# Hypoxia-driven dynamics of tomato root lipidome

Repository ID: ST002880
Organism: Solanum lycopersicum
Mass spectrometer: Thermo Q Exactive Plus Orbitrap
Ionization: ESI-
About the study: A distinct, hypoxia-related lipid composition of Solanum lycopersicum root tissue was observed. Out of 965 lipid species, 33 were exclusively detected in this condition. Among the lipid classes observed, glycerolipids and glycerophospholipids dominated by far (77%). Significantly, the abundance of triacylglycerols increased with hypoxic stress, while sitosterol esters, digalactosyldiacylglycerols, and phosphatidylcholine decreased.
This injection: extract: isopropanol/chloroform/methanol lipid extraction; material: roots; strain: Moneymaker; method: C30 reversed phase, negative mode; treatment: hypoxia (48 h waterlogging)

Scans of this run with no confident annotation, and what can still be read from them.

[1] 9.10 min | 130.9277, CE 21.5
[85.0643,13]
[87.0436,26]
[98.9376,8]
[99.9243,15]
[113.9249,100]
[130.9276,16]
Reads as inorganic or metal-containing ion.

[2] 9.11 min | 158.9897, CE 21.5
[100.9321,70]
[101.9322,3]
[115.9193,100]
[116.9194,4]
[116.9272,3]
Reads as inorganic or metal-containing ion. The spectrum may be mixed.

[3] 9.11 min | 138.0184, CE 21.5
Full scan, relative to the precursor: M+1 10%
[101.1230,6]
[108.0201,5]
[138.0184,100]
Reads as inorganic or metal-containing ion. This scan alone may not settle the call.

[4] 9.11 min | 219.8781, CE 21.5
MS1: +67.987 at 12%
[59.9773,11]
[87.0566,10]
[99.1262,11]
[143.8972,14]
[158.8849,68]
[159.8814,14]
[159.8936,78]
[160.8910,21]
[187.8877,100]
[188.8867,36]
Reads as inorganic or metal-containing ion.

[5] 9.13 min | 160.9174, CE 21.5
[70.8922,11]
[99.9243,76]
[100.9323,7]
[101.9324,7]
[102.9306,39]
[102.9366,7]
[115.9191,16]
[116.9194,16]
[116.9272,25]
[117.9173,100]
Reads as inorganic or metal-containing ion. The spectrum may be mixed.

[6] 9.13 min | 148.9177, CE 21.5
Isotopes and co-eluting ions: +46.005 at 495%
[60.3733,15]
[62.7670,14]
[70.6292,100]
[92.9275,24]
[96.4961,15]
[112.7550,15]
Reads as inorganic or metal-containing ion. This scan alone may not settle the call.

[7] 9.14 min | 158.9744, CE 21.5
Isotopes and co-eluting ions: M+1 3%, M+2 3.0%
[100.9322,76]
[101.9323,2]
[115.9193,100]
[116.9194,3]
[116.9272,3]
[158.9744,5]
Reads as inorganic or metal-containing ion.

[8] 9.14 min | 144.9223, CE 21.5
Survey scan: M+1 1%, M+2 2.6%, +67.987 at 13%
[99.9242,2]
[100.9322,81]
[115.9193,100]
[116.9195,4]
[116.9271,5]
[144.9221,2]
Reads as inorganic or metal-containing ion.

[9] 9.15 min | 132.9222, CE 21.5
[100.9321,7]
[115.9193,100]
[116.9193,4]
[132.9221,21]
Reads as inorganic or metal-containing ion. This scan alone may not settle the call.

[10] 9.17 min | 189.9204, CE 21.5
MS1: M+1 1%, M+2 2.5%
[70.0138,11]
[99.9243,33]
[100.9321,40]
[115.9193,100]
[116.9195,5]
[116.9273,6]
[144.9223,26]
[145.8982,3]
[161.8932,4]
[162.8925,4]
Reads as inorganic or metal-containing ion.

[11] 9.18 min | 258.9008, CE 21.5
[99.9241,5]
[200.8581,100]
Reads as inorganic or metal-containing ion. This scan alone may not settle the call.

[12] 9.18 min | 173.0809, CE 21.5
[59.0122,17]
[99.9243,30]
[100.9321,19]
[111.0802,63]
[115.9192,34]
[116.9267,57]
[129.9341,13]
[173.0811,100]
Reads as inorganic or metal-containing ion.

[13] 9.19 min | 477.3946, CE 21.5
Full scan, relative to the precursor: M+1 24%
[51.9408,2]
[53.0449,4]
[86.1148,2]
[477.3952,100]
Tentative composition C30H53O4-. This scan alone may not settle the call.

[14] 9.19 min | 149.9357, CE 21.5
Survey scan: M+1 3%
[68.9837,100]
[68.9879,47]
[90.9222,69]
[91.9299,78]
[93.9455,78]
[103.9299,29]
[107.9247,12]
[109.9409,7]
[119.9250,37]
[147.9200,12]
Reads as inorganic or metal-containing ion.

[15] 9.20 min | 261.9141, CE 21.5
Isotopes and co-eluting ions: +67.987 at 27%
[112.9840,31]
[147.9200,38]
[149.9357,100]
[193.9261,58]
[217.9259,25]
Reads as inorganic or metal-containing ion.

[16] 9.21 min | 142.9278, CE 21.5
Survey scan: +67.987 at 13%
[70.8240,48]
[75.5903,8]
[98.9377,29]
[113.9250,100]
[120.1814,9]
Reads as inorganic or metal-containing ion. This scan alone may not settle the call.

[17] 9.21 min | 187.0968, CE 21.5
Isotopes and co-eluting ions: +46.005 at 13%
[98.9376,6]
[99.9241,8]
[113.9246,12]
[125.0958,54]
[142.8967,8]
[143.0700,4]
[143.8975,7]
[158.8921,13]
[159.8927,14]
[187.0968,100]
Reads as inorganic or metal-containing ion. This scan alone may not settle the call.

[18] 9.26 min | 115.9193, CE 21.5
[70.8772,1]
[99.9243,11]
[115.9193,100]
Reads as inorganic or metal-containing ion. This scan alone may not settle the call.

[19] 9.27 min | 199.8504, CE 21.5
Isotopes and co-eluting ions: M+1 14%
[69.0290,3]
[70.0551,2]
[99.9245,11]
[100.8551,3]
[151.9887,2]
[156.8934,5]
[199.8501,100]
Reads as inorganic or metal-containing ion.

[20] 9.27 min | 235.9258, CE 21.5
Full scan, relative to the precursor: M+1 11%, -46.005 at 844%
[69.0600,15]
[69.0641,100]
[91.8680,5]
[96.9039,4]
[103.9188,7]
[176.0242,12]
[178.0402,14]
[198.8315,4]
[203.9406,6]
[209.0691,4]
Reads as inorganic or metal-containing ion. This scan alone may not settle the call.

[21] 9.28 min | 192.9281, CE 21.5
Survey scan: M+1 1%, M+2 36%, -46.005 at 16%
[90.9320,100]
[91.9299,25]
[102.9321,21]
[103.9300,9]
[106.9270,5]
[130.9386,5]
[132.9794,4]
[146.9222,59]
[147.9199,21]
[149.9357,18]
Reads as inorganic or metal-containing ion.

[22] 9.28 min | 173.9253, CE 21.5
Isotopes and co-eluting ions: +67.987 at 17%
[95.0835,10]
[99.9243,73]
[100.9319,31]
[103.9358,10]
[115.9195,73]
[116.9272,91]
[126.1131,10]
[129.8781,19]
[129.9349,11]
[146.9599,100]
Reads as inorganic or metal-containing ion.

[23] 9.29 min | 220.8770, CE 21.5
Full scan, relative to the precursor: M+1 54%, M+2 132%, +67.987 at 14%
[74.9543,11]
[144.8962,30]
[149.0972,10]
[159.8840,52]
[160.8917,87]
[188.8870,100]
Reads as inorganic or metal-containing ion.

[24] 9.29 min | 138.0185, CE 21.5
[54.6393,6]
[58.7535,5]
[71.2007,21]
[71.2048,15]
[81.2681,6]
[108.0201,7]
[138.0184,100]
Reads as inorganic or metal-containing ion. This scan alone may not settle the call.

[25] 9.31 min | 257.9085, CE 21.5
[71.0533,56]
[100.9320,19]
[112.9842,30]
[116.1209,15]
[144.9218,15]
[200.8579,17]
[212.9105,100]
Reads as inorganic or metal-containing ion.

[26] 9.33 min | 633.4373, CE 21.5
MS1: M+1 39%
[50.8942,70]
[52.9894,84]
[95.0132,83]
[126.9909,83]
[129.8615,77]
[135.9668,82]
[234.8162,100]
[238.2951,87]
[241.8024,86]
Tentative composition C37H61O8-. This scan alone may not settle the call. Some main peaks are unassigned, so the spectrum may be mixed.

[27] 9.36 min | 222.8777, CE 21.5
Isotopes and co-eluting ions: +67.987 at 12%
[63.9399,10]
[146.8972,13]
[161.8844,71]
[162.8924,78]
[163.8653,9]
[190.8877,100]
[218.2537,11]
Reads as inorganic or metal-containing ion.

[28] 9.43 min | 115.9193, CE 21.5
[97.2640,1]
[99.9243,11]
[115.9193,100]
Reads as inorganic or metal-containing ion. This scan alone may not settle the call.

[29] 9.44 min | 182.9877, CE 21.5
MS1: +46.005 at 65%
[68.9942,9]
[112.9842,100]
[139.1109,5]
Reads as inorganic or metal-containing ion. This scan alone may not settle the call.

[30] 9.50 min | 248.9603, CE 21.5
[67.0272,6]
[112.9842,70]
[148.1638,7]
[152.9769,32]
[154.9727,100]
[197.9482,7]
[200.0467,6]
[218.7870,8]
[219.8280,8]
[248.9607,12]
Reads as inorganic or metal-containing ion.
